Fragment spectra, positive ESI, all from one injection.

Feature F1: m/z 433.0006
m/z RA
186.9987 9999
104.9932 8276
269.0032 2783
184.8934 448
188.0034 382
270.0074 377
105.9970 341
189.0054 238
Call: Likely salt cluster ion: C10H15O10Na6+. A better scan would help confirm this. Confidence 0.83. RT 10.6 min.

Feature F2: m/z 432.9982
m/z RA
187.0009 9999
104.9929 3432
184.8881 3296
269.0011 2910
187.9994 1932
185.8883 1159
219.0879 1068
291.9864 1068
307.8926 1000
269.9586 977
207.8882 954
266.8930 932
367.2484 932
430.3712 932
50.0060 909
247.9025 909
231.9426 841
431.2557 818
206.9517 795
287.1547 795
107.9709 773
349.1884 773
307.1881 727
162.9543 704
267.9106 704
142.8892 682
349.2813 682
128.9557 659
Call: Likely salt cluster ion: C10H15O10Na6+. A better scan would help confirm this. Confidence 0.64. RT 10.5 min.

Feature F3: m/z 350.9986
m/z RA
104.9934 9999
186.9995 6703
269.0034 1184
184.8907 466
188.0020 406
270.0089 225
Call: Likely salt cluster ion: C8H12O8Na5+. Confidence 0.97. RT 10.7 min.

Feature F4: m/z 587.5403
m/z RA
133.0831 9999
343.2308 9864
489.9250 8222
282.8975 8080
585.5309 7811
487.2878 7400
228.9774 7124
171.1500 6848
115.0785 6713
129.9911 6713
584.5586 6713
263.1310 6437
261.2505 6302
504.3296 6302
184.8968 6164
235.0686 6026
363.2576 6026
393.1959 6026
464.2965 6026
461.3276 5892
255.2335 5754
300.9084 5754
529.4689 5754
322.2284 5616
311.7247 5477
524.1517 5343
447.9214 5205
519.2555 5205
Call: Ion formula probably C36H72N2NaO2+. This ion alone may not settle the call. RT 10.4 min.

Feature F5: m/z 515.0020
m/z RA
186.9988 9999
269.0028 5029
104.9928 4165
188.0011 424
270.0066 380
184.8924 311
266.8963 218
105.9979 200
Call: Likely salt cluster ion: C12H18O12Na7+. Confidence 0.65. RT 10.6 min.

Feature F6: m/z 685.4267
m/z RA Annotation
497.2851 9999
552.3422 9215
496.2787 8701
609.4095 8126
553.3482 7150
665.4666 6008
440.2159 5302
664.4681 3806
439.2169 3779
666.4714 3587
554.3589 3534
495.2706 3479 C30H40O4P+
498.2842 3153
519.2761 2718
Call: [M+Na]+ of C42H63O4P; a weak lead is Tris(2,4-di-tert-butylphenyl)phosphate, CC(C)(C)c1ccc(OP(=O)(Oc2ccc(C(C)(C)C)cc2C(C)(C)C)Oc2ccc(C(C)(C)C)cc2C(C)(C)C)c(C(C)(C)C)c1 or something close to it. This ion alone may not settle the call. Confidence 0.53. RT 10.5 min.

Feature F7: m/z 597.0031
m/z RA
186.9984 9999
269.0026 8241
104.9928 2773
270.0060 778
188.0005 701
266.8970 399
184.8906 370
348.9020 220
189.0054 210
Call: Likely salt cluster ion: C14H21O14Na8+. A better scan would help confirm this. Confidence 0.79. RT 10.6 min.

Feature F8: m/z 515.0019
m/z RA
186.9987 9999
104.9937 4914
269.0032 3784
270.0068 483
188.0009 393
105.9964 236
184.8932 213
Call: Likely salt cluster ion: C12H18O12Na7+. Confidence 0.65. RT 10.6 min.

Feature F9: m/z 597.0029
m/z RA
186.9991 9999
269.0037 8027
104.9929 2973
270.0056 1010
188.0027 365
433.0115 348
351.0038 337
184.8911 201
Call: Likely salt cluster ion: C14H21O14Na8+. A better scan would help confirm this. Confidence 0.78. RT 10.6 min.

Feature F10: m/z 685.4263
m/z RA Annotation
497.2856 9999 C30H42O4P+
609.4091 9299
552.3394 8417
496.2786 8105
553.3424 7717
665.4789 7087
440.2160 4700
498.2782 4350
664.4681 4141
666.4805 4035
608.3979 3367
Call: Ion formula probably C42H63NaO4P+. This ion alone may not settle the call. Confidence 0.87. RT 10.5 min.

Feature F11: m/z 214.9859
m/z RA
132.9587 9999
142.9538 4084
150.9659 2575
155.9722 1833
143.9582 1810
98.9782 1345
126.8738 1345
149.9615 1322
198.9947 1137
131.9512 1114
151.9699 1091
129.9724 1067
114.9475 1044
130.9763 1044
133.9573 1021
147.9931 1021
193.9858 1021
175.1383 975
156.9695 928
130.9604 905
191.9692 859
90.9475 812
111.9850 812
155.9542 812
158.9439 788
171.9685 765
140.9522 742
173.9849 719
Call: Likely inorganic or metal-containing ion. A better scan would help confirm this. Confidence 0.78. RT 11.0 min.

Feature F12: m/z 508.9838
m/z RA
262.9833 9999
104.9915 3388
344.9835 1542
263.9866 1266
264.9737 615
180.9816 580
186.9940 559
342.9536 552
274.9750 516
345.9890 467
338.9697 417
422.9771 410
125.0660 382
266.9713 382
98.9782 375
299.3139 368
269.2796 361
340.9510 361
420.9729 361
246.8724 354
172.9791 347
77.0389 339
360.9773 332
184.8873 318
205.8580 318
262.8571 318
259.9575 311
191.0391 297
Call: Likely inorganic or metal-containing ion. Confidence 0.80. RT 10.7 min.

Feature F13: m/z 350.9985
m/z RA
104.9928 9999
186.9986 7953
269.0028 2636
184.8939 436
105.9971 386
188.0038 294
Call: Likely salt cluster ion: C8H12O8Na5+. Confidence 0.88. RT 10.7 min.

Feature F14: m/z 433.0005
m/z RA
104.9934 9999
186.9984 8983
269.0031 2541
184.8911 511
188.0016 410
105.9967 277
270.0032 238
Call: Likely salt cluster ion: C10H15O10Na6+. A better scan would help confirm this. Confidence 0.84. RT 10.6 min.

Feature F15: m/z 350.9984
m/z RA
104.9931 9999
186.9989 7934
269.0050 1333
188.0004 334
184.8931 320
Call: Likely salt cluster ion: C8H12O8Na5+. Confidence 0.97. RT 10.6 min.

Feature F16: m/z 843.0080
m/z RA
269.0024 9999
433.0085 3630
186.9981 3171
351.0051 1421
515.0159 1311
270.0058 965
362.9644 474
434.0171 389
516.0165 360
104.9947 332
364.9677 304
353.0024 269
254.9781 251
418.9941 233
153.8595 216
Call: Likely salt cluster ion: C20H30O20Na11+. A better scan would help confirm this. Confidence 0.62. RT 10.7 min.

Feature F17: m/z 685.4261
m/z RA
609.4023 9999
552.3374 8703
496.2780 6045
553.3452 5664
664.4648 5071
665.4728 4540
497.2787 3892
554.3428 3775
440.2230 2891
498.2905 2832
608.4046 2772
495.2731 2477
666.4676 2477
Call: Ion formula probably C42H63NaO4P+. This ion alone may not settle the call. Confidence 0.80. RT 10.5 min.

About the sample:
MS platform: impact
Sample metadata: method: injection 20 uL; material: sea surface water; extract: C18 solid-phase filter
Dataset: CAICE CARB C18 Aerosol Headspace Samples Maxis Impact LCMS Runs
Keywords: CAICE
